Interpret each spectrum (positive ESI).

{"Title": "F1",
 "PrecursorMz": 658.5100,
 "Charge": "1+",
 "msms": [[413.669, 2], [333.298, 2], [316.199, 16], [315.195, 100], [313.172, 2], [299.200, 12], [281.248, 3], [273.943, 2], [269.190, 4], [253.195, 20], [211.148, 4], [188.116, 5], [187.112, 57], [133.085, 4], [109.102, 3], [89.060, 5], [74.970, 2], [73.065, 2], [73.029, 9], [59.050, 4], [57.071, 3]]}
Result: Low-mass fragments fit 89.060 C4H9O2+, 73.029 C3H5O2+. Formula: undetermined. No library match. Eluted at 5.8 min.

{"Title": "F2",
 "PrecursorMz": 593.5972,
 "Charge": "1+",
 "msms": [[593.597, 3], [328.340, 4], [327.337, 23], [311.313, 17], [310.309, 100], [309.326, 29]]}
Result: [M+H]+ of C38H76N2O2; probably CCCCCCCCCCCCCCCCCC(=O)NCCNC(=O)CCCCCCCCCCCCCCCCC or a near isomer. (p = 0.75). Eluted at 5.9 min.
Structure candidates for C38H76N2O2 [M+H]+, most likely first: CCCCCCCCCCCCCCCCCC(=O)NCCNC(=O)CCCCCCCCCCCCCCCCC (75%); something else (25%)
Peaks: 309.326: C20H41N2+; 310.309: C20H40NO+; 327.337: C20H43N2O+; 593.597: C38H77N2O2+ (precursor)

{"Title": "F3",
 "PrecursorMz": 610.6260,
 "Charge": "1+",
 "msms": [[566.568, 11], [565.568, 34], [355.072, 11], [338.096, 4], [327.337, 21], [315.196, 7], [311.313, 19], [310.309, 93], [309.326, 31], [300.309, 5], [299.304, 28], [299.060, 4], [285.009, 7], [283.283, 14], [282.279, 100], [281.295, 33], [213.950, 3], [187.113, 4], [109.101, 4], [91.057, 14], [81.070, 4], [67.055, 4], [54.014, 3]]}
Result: Tentative composition C38H80N3O2+. Another ion of the same compound would help confirm this. (p = 0.65). Eluted at 5.8 min.
Peaks: 81.070: C6H9+; 281.295: C18H37N2+; 282.279: C18H36NO+; 299.304: C18H39N2O+; 309.326: C20H41N2+; 310.309: C20H40NO+; 327.337: C20H43N2O+; 565.568: C36H73N2O2+ (loss of C2H7N)

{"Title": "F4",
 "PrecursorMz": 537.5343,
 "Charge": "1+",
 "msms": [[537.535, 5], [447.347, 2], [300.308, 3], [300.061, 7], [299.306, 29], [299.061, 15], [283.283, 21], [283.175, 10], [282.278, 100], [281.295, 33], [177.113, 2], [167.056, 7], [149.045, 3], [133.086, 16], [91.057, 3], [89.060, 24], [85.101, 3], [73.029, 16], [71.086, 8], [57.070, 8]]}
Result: Tentatively N-[2-(hexadecanoylamino)ethyl]hexadecanamide, CCCCCCCCCCCCCCCC(=O)NCCNC(=O)CCCCCCCCCCCCCCC or a related isomer (C34H68N2O2, [M+H]+). (p = 0.67). Eluted at 5.8 min.
Structure candidates for C34H68N2O2 [M+H]+, most likely first: N-[2-(hexadecanoylamino)ethyl]hexadecanamide, CCCCCCCCCCCCCCCC(=O)NCCNC(=O)CCCCCCCCCCCCCCC (67%); 2-hexyl-N-[2-(2-hexyldecanoylamino)ethyl]decanamide, CCCCCCCCC(CCCCCC)C(=O)NCCNC(=O)C(CCCCCC)CCCCCCCC (5%); something else (28%)
Peaks: 57.070: C4H9+; 71.086: C5H11+; 73.029: C3H5O2+; 281.295: C18H37N2+; 282.278: C18H36NO+; 299.306: C18H39N2O+; 537.535: C34H69N2O2+ (precursor)

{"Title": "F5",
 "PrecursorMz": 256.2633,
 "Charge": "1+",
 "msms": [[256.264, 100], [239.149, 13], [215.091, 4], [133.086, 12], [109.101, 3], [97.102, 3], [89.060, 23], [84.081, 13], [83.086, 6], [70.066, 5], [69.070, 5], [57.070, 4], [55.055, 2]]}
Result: Tentative composition C16H34NO+. Eluted at 5.9 min.

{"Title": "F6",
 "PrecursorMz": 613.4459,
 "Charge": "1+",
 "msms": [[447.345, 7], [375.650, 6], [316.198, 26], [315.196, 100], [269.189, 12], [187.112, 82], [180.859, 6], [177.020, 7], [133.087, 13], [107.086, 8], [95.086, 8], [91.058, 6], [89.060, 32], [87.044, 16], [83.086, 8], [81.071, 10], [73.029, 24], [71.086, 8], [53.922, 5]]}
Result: C38H61O6+; most likely C38H60O6 as [M+H]+. No structure assigned. (p = 0.86). Eluted at 5.8 min.
Peaks: 71.086: C5H11+; 73.029: C3H5O2+; 81.071: C6H9+; 83.086: C6H11+; 87.044: C4H7O2+; 95.086: C7H11+; 107.086: C8H11+; 187.112: C13H15O+; 269.189: C19H25O+; 315.196: C20H27O3+; 447.345: C28H47O4+

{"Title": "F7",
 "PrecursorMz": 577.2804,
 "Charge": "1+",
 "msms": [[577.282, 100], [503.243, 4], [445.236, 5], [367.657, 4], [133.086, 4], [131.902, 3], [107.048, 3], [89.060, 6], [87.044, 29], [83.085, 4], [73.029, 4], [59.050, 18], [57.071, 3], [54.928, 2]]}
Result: Tentative composition C35H37N4O4+. (p = 0.65). Eluted at 5.8 min.
Structure candidates for C35H36N4O4 [M+H]+, most likely first: C=CC1=C(C)C2=NC1=CC1=NC(=CC3=NC(=CC4=NC(=C2)C(C)=C4C)C(C)=C3CCC(=O)OC)C(CCC(=O)OC)=C1C (in silico) (13%); something else (87%)
Peaks: 57.071: C4H9+; 59.050: C3H7O+; 73.029: C3H5O2+; 83.085: C6H11+; 87.044: C4H7O2+; 107.048: C5H5N3+•; 503.243: C32H31N4O2+ (loss of C3H6O2); 577.282: C35H37N4O4+ (precursor)

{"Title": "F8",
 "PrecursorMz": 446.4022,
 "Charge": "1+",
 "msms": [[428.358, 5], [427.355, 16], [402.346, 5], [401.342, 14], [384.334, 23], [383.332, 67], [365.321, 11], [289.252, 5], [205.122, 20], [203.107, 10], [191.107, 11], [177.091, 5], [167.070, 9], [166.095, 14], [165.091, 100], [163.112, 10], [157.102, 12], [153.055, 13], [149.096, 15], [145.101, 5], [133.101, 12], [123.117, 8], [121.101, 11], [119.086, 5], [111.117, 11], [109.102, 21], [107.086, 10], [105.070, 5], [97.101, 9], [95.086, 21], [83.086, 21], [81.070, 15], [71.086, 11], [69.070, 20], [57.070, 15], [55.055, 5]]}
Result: Tentative formulas, best first: C29H52NO2+ (82% of fragment height). Top candidate: [M+H]+ of C29H51NO2. Under C29H52NO2+: main product ions: 401.342 C27H45O2+, 383.332 C27H43O+, 365.321 C27H41+, 289.252 C20H33O+, 205.122 C13H17O2+, 203.107 C13H15O2+, 191.107 C12H15O2+, 177.091 C11H13O2+, 165.091 C10H13O2+, 163.112 C11H15O+, 157.102 C12H13+, 149.096 C10H13O+, 145.101 C11H13+, 133.101 C10H13+, 123.117 C9H15+, 119.086 C9H11+, 111.117 C8H15+, 109.102 C8H13+, 107.086 C8H11+, 105.070 C8H9+, 97.101 C7H13+, 95.086 C7H11+, 83.086 C6H11+, 81.070 C6H9+, 71.086 C5H11+, 69.070 C5H9+, 57.070 C4H9+, 55.055 C4H7+. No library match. Eluted at 5.9 min.

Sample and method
Organism or sample type: Rattus norvegicus
Mass spectrometer: Q Exactive
Run details: material: feces
Dataset: ONR RatStudy
Keywords: Sleep Deprivation
